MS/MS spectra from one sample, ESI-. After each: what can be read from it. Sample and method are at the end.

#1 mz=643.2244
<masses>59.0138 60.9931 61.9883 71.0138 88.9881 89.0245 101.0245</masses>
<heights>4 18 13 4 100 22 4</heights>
<assignment>"C2H3O2-" "CHO3-" "" "C3H3O2-" "C2HO4-" "C3H5O3-" ""</assignment>
Assignment: Ion formula probably C29H39O16-. Confidence 0.87. CE 27.5.

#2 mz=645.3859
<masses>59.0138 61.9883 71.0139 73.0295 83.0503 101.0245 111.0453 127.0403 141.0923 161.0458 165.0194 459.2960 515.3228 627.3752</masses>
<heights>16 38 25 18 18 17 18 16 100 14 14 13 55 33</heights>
<assignment>"C2H3O2-" "" "C3H3O2-" "C3H5O2-" "C5H7O-" "C4H5O3-" "C6H7O2-" "C6H7O3-" "C8H13O2-" "C6H9O5-" "C8H5O4-" "" "C27H47O9-" "C33H55O11-"</assignment>
Assignment: Ion formula probably C33H57O12-. Confidence 0.82. CE 27.5.

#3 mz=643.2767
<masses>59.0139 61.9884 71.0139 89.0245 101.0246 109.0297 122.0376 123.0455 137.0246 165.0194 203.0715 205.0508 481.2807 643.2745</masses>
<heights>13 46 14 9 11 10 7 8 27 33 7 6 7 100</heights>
<assignment>"C2H3O2-" "" "C3H3O2-" "C3H5O3-" "C4H5O3-" "C6H5O2-" "C7H6O2-•" "C7H7O2-" "C7H5O3-" "C8H5O4-" "C12H11O3-" "C11H9O4-" "" "C34H43O12- (precursor)"</assignment>
Assignment: Ion formula probably C34H43O12-. Confidence 0.85. CE 27.5.

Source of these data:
Source given for the study: Laurus nobilis
Mass spectrometer: Q Exactive
Study: Reference metabolome of Laurus nobilis, several tissues, redundant spectra removed
